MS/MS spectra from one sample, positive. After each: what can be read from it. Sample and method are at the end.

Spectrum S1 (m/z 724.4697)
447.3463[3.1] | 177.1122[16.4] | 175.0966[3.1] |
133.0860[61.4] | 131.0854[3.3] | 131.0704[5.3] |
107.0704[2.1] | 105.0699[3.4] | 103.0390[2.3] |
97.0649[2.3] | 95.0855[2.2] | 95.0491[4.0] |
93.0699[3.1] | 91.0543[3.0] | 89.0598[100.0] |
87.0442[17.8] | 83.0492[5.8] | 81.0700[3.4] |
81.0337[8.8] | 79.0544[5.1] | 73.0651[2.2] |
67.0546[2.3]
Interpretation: Ion formula probably C32H70NO16+. Confidence 0.51. Observed at 193 s.
Candidates for C32H66O16 [M+NH4]+, with the chance of each: OCCOCCOCCOCCOCCOCCOCCOCCCCOCCOCCOCCOCCOCCOCCOCCO (in silico): 8%; CCOCCOCCOCCOCCOCCOCCOCCOCCOCCOCCOCCOCCOCCOCCOCCO: 7%; other: 85%
Peaks: 177.1122: C8H17O4+; 131.0704: C6H11O3+; 89.0598: C4H9O2+; 87.0442: C4H7O2+; 83.0492: C5H7O+; 81.0337: C5H5O+; 79.0544: C6H7+

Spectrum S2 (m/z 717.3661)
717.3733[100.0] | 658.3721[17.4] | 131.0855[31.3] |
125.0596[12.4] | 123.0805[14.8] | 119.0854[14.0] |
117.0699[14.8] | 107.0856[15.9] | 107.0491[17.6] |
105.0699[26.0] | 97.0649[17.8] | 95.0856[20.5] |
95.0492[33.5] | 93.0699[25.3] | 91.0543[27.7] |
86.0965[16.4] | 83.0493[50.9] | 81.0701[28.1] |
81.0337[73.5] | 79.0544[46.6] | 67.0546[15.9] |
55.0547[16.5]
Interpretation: By mass alone: 131.0855 C10H11+, 123.0805 C8H11O+, 119.0854 C9H11+, 117.0699 C9H9+, 107.0856 C8H11+, 107.0491 C7H7O+, 105.0699 C8H9+, 97.0649 C6H9O+, 95.0856 C7H11+, 95.0492 C6H7O+, 93.0699 C7H9+, 91.0543 C7H7+, 86.0965 C5H12N+, 83.0493 C5H7O+, 81.0701 C6H9+, 81.0337 C5H5O+, 79.0544 C6H7+, 67.0546 C5H7+, 55.0547 C4H7+. Formula candidates: C30H57N2O17+ 0.46. Observed at 193 s.

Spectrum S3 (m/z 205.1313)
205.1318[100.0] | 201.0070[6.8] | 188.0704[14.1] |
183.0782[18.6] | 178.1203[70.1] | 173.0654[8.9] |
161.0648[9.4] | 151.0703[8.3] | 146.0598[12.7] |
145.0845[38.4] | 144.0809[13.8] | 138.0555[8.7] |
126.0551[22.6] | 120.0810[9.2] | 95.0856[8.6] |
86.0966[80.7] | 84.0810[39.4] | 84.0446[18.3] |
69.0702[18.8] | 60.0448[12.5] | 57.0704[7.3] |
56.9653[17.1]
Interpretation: Ion formula probably C10H18N2NaO+. This scan alone may not settle the call. Confidence 0.74. Observed at 195 s.
Peaks: 205.1318: C10H18N2NaO+ (precursor); 178.1203: C9H17NNaO+ loss of HCN; 120.0810: C8H10N+ loss of C2H8NNaO; 95.0856: C7H11+ loss of C3H7N2NaO; 86.0966: C5H12N+ loss of C5H6NNaO; 84.0810: C5H10N+ loss of C5H8NNaO; 84.0446: C4H6NO+ loss of C6H12NNa; 69.0702: C5H9+ loss of C5H9N2NaO; 60.0448: C2H6NO+ loss of C8H12NNa; 57.0704: C4H9+ loss of C6H9N2NaO

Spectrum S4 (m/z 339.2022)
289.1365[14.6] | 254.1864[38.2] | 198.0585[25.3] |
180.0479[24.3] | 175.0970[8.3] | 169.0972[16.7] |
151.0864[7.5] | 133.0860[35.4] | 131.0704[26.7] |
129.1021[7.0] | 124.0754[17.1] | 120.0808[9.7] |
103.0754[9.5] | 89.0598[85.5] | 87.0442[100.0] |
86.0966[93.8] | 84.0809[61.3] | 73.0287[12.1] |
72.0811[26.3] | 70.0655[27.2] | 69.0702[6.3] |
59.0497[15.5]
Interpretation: By mass alone: 169.0972 C8H13N2O2+, 131.0704 C6H11O3+, 120.0808 C8H10N+, 103.0754 C5H11O2+, 89.0598 C4H9O2+, 87.0442 C4H7O2+, 86.0966 C5H12N+, 84.0809 C5H10N+, 73.0287 C3H5O2+, 72.0811 C4H10N+, 70.0655 C4H8N+, 69.0702 C5H9+, 59.0497 C3H7O+. Formula candidates: C16H27N4O4+ 0.27. Observed at 196 s.

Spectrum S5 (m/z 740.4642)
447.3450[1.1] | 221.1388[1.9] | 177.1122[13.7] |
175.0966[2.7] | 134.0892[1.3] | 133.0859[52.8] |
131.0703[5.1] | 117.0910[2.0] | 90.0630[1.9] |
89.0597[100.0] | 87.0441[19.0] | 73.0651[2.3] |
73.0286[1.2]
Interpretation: Likely HO-PEG16-OH, OCCOCCOCCOCCOCCOCCOCCOCCOCCOCCOCCOCCOCCOCCOCCOCCO (C32H66O17, [M+NH4]+). Class: Organooxygen compounds. Confidence 0.84. Observed at 196 s.
Candidates for C32H66O17 [M+NH4]+, with the chance of each: HO-PEG16-OH, OCCOCCOCCOCCOCCOCCOCCOCCOCCOCCOCCOCCOCCOCCOCCOCCO: 84%; other: 16%
Peaks: 177.1122: C8H17O4+ (*CCOCCOCCOCCO); 131.0703: C6H11O3+; 89.0597: C4H9O2+ (*CCOCCO); 87.0441: C4H7O2+

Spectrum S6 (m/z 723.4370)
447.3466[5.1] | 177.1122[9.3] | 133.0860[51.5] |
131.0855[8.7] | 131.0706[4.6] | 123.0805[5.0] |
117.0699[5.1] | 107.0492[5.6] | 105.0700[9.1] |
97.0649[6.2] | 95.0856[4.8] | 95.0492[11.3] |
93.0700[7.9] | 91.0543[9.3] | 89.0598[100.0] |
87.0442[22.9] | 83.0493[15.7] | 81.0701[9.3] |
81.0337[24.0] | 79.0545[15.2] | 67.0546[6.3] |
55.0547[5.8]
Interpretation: Likely HO-PEG16-OH, OCCOCCOCCOCCOCCOCCOCCOCCOCCOCCOCCOCCOCCOCCOCCOCCO (C32H66O17, [M+H]+). Class: Organooxygen compounds. This scan alone may not settle the call. Confidence 0.85. Observed at 197 s.
Candidates for C32H66O17 [M+H]+, with the chance of each: HO-PEG16-OH, OCCOCCOCCOCCOCCOCCOCCOCCOCCOCCOCCOCCOCCOCCOCCOCCO: 85%; other: 15%
Peaks: 177.1122: C8H17O4+ (*CCOCCOCCOCCO); 131.0855: C10H11+; 131.0706: C6H11O3+; 123.0805: C8H11O+; 117.0699: C9H9+; 107.0492: C7H7O+; 105.0700: C8H9+; 97.0649: C6H9O+; 95.0856: C7H11+; 95.0492: C6H7O+; 93.0700: C7H9+; 91.0543: C7H7+; 89.0598: C4H9O2+ (*CCOCCO); 87.0442: C4H7O2+; 83.0493: C5H7O+; 81.0701: C6H9+; 81.0337: C5H5O+; 79.0545: C6H7+; 67.0546: C5H7+; 55.0547: C4H7+

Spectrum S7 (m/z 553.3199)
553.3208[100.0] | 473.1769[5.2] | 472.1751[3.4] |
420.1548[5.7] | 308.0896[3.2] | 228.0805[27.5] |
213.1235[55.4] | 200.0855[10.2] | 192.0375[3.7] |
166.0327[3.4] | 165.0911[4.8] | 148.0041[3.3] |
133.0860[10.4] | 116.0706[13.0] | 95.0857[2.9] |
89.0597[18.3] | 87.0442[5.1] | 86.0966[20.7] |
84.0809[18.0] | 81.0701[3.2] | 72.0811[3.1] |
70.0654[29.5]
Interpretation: By mass alone: 116.0706 C5H10NO2+, 95.0857 C7H11+, 89.0597 C4H9O2+, 87.0442 C4H7O2+, 86.0966 C5H12N+, 84.0809 C5H10N+, 81.0701 C6H9+, 72.0811 C4H10N+, 70.0654 C4H8N+. Observed at 198 s.

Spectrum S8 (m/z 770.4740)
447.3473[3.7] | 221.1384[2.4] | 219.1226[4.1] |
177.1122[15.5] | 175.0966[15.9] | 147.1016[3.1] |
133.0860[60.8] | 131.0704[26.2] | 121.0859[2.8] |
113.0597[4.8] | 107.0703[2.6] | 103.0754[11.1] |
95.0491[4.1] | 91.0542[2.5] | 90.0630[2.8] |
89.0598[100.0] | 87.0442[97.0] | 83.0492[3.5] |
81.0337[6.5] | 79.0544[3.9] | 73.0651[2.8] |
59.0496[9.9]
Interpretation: Ion formula probably C33H72NO18+. Confidence 0.62. Observed at 199 s.
Peaks: 219.1226: C10H19O5+; 177.1122: C8H17O4+; 175.0966: C8H15O4+; 131.0704: C6H11O3+; 113.0597: C6H9O2+; 103.0754: C5H11O2+; 95.0491: C6H7O+; 89.0598: C4H9O2+; 87.0442: C4H7O2+; 81.0337: C5H5O+; 59.0496: C3H7O+

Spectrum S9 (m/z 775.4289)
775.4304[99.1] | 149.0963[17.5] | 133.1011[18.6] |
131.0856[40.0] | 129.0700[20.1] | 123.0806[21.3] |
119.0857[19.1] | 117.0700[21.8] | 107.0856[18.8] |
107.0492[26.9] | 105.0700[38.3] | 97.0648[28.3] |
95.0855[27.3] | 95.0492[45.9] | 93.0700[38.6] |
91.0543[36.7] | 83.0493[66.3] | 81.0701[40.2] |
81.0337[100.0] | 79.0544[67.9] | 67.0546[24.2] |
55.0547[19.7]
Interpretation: By mass alone: 149.0963 C10H13O+, 131.0856 C10H11+, 129.0700 C10H9+, 123.0806 C8H11O+, 119.0857 C9H11+, 117.0700 C9H9+, 107.0856 C8H11+, 107.0492 C7H7O+, 105.0700 C8H9+, 97.0648 C6H9O+, 95.0855 C7H11+, 95.0492 C6H7O+, 93.0700 C7H9+, 91.0543 C7H7+, 83.0493 C5H7O+, 81.0701 C6H9+, 81.0337 C5H5O+, 79.0544 C6H7+, 67.0546 C5H7+, 55.0547 C4H7+. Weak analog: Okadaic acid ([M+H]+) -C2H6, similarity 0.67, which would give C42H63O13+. Observed at 199 s.

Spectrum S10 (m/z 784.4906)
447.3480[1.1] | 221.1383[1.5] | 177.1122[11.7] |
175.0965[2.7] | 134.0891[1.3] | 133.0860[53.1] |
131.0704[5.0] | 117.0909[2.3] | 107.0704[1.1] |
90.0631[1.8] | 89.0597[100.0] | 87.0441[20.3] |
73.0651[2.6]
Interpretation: Likely HO-PEG17-OH, OCCOCCOCCOCCOCCOCCOCCOCCOCCOCCOCCOCCOCCOCCOCCOCCOCCO (C34H70O18, [M+NH4]+). Class: Organooxygen compounds. Confidence 0.87. Observed at 200 s.
Candidates for C34H70O18 [M+NH4]+, with the chance of each: HO-PEG17-OH, OCCOCCOCCOCCOCCOCCOCCOCCOCCOCCOCCOCCOCCOCCOCCOCCOCCO: 87%; other: 13%
Peaks: 177.1122: C8H17O4+ (*CCOCCOCCOCCO); 131.0704: C6H11O3+; 89.0597: C4H9O2+ (*CCOCCO); 87.0441: C4H7O2+

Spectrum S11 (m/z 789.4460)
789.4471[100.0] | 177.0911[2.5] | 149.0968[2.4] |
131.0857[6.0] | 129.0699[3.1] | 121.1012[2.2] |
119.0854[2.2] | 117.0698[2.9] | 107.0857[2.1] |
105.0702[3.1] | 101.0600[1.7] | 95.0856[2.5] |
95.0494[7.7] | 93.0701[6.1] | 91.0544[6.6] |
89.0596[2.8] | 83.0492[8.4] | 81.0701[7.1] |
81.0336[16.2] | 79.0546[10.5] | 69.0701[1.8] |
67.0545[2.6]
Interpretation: Likely HO-PEG17-OH, OCCOCCOCCOCCOCCOCCOCCOCCOCCOCCOCCOCCOCCOCCOCCOCCOCCO (C34H70O18, [M+Na]+). Another ion of the same compound would help confirm this. Confidence 0.72. Observed at 200 s.
Peaks: 789.4471: C34H70NaO18+ (precursor); 177.0911: C11H13O2+; 149.0968: C10H13O+; 131.0857: C10H11+; 129.0699: C10H9+; 119.0854: C9H11+; 117.0698: C9H9+; 107.0857: C8H11+; 105.0702: C8H9+; 101.0600: C5H9O2+; 95.0856: C7H11+; 95.0494: C6H7O+; 93.0701: C7H9+; 91.0544: C7H7+; 89.0596: C4H9O2+ (*CCOCCO); 83.0492: C5H7O+; 81.0701: C6H9+; 81.0336: C5H5O+; 79.0546: C6H7+; 69.0701: C5H9+; 67.0545: C5H7+

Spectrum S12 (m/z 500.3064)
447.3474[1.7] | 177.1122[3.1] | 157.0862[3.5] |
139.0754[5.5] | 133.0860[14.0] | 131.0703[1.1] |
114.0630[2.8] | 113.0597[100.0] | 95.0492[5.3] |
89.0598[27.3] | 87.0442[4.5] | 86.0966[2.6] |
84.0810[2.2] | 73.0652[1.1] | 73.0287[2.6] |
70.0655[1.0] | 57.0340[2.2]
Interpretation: C22H46NO11+; most likely C22H42O11 as [M+NH4]+. No structure assigned. Confidence 0.74. Observed at 201 s.
Candidates for C22H42O11 [M+NH4]+, with the chance of each: C=C(C)C(=O)OCCOCCOCCOCCOCCOCCOCCOCCOCCO: 48%; other: 52%
Peaks: 139.0754: C8H11O2+; 113.0597: C6H9O2+; 95.0492: C6H7O+; 89.0598: C4H9O2+; 87.0442: C4H7O2+

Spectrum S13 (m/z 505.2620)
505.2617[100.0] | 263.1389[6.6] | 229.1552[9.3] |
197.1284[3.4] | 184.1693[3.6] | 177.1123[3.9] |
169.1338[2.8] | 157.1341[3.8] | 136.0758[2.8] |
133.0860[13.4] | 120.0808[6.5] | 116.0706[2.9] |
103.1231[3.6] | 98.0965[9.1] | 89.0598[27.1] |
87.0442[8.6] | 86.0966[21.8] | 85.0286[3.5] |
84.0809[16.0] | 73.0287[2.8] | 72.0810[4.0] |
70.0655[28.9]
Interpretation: By mass alone: 169.1338 C9H17N2O+, 157.1341 C8H17N2O+, 136.0758 C8H10NO+, 120.0808 C8H10N+, 116.0706 C5H10NO2+, 103.1231 C5H15N2+, 98.0965 C6H12N+, 89.0598 C4H9O2+, 87.0442 C4H7O2+, 86.0966 C5H12N+, 85.0286 C4H5O2+, 84.0809 C5H10N+, 73.0287 C3H5O2+, 72.0810 C4H10N+, 70.0655 C4H8N+. Observed at 201 s.

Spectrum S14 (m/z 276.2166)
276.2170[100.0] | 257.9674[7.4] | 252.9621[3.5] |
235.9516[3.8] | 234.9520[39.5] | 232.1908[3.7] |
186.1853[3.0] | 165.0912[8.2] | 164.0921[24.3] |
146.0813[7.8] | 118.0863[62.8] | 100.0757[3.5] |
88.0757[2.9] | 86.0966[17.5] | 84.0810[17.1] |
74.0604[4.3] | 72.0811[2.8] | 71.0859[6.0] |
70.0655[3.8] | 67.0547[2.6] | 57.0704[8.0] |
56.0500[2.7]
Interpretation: C14H30NO4+; most likely C14H30NO4 as [M]+. No structure assigned. Confidence 0.83. Observed at 202 s.
Candidates for C14H30NO4 [M]+, with the chance of each: CCCCCCCC[N+](CCO)(CCO)CC(=O)O (in silico): 19%; other: 81%
Peaks: 276.2170: C14H30NO4+ (precursor); 232.1908: C12H26NO3+ loss of C2H4O; 186.1853: C11H24NO+ loss of C3H6O3; 164.0921: C6H14NO4+ loss of C8H16; 146.0813: C6H12NO3+ loss of C8H18O; 118.0863: C5H12NO2+ loss of C9H18O2; 100.0757: C5H10NO+ loss of C9H20O3; 88.0757: C4H10NO+ loss of C10H20O3; 86.0966: C5H12N+ loss of C9H18O4; 84.0810: C5H10N+ loss of C9H20O4; 74.0604: C3H8NO+; 72.0811: C4H10N+; 71.0859: C5H11+; 70.0655: C4H8N+; 67.0547: C5H7+; 57.0704: C4H9+; 56.0500: C3H6N+

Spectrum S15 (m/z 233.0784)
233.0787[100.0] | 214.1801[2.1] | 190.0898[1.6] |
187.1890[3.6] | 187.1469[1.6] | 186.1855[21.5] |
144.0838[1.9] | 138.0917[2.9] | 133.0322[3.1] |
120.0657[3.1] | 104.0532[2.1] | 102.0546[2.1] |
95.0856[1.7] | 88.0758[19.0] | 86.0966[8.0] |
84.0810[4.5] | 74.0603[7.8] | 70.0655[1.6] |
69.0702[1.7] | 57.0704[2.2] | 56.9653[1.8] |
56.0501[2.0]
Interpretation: By mass alone: 120.0657 C4H10NO3+, 102.0546 C4H8NO2+, 95.0856 C7H11+, 88.0758 C4H10NO+, 86.0966 C5H12N+, 84.0810 C5H10N+, 74.0603 C3H8NO+, 70.0655 C4H8N+, 69.0702 C5H9+, 57.0704 C4H9+, 56.0501 C3H6N+. Observed at 203 s.

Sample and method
Species: Homo sapiens
MS platform: Q Exactive
Study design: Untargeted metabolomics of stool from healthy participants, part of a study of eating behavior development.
Clinical group: healthy
Method: C18 RP-UHPLC, Q Exactive, positive mode
Extract: ethanol-water (9:1)
Material: stool
Study: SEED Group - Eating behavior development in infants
Tags: Metabolomics
